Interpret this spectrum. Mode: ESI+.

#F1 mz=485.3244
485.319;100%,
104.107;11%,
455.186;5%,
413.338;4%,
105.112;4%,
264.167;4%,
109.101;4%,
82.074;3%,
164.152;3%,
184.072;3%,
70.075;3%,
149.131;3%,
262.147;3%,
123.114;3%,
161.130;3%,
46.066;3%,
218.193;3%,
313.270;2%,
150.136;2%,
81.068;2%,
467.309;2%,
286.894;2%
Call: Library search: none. Formula: undetermined. Low-mass fragments fit 109.101 C8H13+, 104.107 C5H14NO+, 46.066 C2H8N+. Commonly read as 104.107 (choline), though other structures fit.

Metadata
Source: Homo sapiens
Instrument: 6545 Q-TOF LC/MS
Title: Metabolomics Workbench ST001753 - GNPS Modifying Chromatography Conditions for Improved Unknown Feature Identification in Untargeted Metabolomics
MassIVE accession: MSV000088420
